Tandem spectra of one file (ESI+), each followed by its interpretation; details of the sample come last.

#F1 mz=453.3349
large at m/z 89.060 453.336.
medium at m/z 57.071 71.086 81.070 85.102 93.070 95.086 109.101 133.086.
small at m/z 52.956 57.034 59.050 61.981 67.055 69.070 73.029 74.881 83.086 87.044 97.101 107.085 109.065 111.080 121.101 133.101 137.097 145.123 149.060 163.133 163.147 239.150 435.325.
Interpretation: Ion formula probably C30H45O3+. A better scan would help confirm this. Estimated probability 0.88. It comes off at 5.5 min.
Fragment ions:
  m/z 57.034 C3H5O+
  m/z 57.071 C4H9+
  m/z 59.050 C3H7O+
  m/z 67.055 C5H7+
  m/z 69.070 C5H9+
  m/z 71.086 C5H11+
  m/z 73.029 C3H5O2+
  m/z 81.070 C6H9+
  m/z 83.086 C6H11+
  m/z 85.102 C6H13+
  m/z 87.044 C4H7O2+
  m/z 93.070 C7H9+
  m/z 95.086 C7H11+
  m/z 97.101 C7H13+
  m/z 107.085 C8H11+
  m/z 109.065 C7H9O+
  m/z 109.101 C8H13+
  m/z 111.080 C7H11O+
  m/z 121.101 C9H13+
  m/z 133.101 C10H13+
  m/z 137.097 C9H13O+
  m/z 145.123 C8H17O2+
  m/z 149.060 C9H9O2+
  m/z 163.133 C8H19O3+
  m/z 163.147 C12H19+
  m/z 435.325 C30H43O2+
  m/z 453.336 precursor

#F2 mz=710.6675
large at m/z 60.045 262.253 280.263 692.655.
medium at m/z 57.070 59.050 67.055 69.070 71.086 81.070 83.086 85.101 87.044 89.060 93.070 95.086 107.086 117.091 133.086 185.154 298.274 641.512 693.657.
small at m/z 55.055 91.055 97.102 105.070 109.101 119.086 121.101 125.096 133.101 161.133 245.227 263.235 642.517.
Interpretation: Likely formula C44H87NO5 ([M+H]+, ion C44H88NO5+). Estimated probability 0.85. It comes off at 5.5 min.
Fragment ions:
  m/z 55.055 C4H7+
  m/z 57.070 C4H9+
  m/z 59.050 C3H7O+
  m/z 60.045 C2H6NO+
  m/z 67.055 C5H7+
  m/z 69.070 C5H9+
  m/z 71.086 C5H11+
  m/z 81.070 C6H9+
  m/z 83.086 C6H11+
  m/z 85.101 C6H13+
  m/z 87.044 C4H7O2+
  m/z 91.055 C7H7+
  m/z 93.070 C7H9+
  m/z 95.086 C7H11+
  m/z 97.102 C7H13+
  m/z 105.070 C8H9+
  m/z 107.086 C8H11+
  m/z 109.101 C8H13+
  m/z 117.091 C6H13O2+
  m/z 119.086 C9H11+
  m/z 121.101 C9H13+
  m/z 125.096 C8H13O+
  m/z 133.101 C10H13+
  m/z 161.133 C12H17+
  m/z 185.154 C11H21O2+
  m/z 245.227 C18H29+
  m/z 262.253 C18H32N+
  m/z 280.263 C18H34NO+
  m/z 298.274 C18H36NO2+
  m/z 692.655 C44H86NO4+

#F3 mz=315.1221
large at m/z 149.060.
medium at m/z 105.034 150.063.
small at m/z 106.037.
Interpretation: [M+H]+ of C18H18O5, probably Diethylene glycol dibenzoate, O=C(OCCOCCOC(=O)c1ccccc1)c1ccccc1. Estimated probability 0.84. It comes off at 5.6 min.
Fragment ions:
  m/z 105.034 C7H5O+ benzoyl
  m/z 149.060 C9H9O2+
Chance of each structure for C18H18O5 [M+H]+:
  Diethylene glycol dibenzoate, O=C(OCCOCCOC(=O)c1ccccc1)c1ccccc1 84%
  something else 16%

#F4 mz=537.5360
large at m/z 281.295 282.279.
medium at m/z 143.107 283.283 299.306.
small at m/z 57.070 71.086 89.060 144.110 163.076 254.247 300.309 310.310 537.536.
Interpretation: Tentatively N-[2-(hexadecanoylamino)ethyl]hexadecanamide, CCCCCCCCCCCCCCCC(=O)NCCNC(=O)CCCCCCCCCCCCCCC or a related isomer (C34H68N2O2, [M+H]+). Likely class: Fatty Acyls. Estimated probability 0.68. It comes off at 5.7 min.
Fragment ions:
  m/z 143.107 C8H15O2+
  m/z 281.295 C18H37N2+
  m/z 282.279 C18H36NO+
  m/z 299.306 C18H39N2O+
  m/z 537.536 precursor
Chance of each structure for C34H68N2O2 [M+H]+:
  N-[2-(hexadecanoylamino)ethyl]hexadecanamide, CCCCCCCCCCCCCCCC(=O)NCCNC(=O)CCCCCCCCCCCCCCC 68%
  something else 32%

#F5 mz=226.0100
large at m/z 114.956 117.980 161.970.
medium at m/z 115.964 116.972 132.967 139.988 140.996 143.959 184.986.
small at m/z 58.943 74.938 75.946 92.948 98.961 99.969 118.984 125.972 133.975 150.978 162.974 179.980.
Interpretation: Likely inorganic or metal-containing ion. Estimated probability 0.80. It comes off at 5.7 min.

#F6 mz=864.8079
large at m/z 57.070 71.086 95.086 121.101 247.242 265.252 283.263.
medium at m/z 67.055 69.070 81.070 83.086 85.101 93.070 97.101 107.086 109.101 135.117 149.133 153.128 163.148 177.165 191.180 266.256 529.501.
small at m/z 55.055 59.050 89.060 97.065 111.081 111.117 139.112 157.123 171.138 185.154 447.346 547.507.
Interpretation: Ion formula probably C54H106NO6+. It comes off at 5.7 min.
Fragment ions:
  m/z 55.055 C4H7+
  m/z 57.070 C4H9+
  m/z 59.050 C3H7O+
  m/z 67.055 C5H7+
  m/z 69.070 C5H9+
  m/z 71.086 C5H11+
  m/z 81.070 C6H9+
  m/z 83.086 C6H11+
  m/z 85.101 C6H13+
  m/z 93.070 C7H9+
  m/z 95.086 C7H11+
  m/z 97.065 C6H9O+
  m/z 97.101 C7H13+
  m/z 107.086 C8H11+
  m/z 109.101 C8H13+
  m/z 111.081 C7H11O+
  m/z 111.117 C8H15+
  m/z 121.101 C9H13+
  m/z 135.117 C10H15+
  m/z 139.112 C9H15O+
  m/z 149.133 C11H17+
  m/z 153.128 C10H17O+
  m/z 157.123 C9H17O2+
  m/z 163.148 C12H19+
  m/z 171.138 C10H19O2+
  m/z 177.165 C13H21+
  m/z 185.154 C11H21O2+
  m/z 191.180 C14H23+
  m/z 247.242 C18H31+
  m/z 265.252 C18H33O+
  m/z 283.263 C18H35O2+
  m/z 447.346 C28H47O4+
  m/z 547.507 C36H67O3+

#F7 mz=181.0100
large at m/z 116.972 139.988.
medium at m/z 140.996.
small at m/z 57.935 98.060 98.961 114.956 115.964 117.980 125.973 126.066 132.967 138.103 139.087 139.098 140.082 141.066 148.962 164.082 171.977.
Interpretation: Likely inorganic or metal-containing ion. A better scan would help confirm this. Estimated probability 0.76. It comes off at 5.8 min.

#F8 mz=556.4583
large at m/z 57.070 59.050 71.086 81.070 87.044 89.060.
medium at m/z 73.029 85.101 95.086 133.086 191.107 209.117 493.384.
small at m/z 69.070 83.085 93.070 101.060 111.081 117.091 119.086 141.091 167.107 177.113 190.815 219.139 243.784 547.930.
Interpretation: Likely formula C32H58O6 ([M+NH4]+, ion C32H62NO6+). A better scan would help confirm this. Estimated probability 0.85. It comes off at 5.8 min.
Fragment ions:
  m/z 57.070 C4H9+
  m/z 59.050 C3H7O+
  m/z 69.070 C5H9+
  m/z 71.086 C5H11+
  m/z 73.029 C3H5O2+
  m/z 81.070 C6H9+
  m/z 83.085 C6H11+
  m/z 85.101 C6H13+
  m/z 87.044 C4H7O2+
  m/z 93.070 C7H9+
  m/z 95.086 C7H11+
  m/z 101.060 C5H9O2+
  m/z 111.081 C7H11O+
  m/z 117.091 C6H13O2+
  m/z 119.086 C9H11+
  m/z 141.091 C8H13O2+
  m/z 167.107 C10H15O2+
  m/z 191.107 C12H15O2+
  m/z 209.117 C12H17O3+
  m/z 219.139 C14H19O2+

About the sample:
Source: Homo sapiens
Instrument: Q Exactive
Extract: ethanol-water (9:1)
Time: day 8
Method: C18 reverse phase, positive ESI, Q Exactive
Material: feces
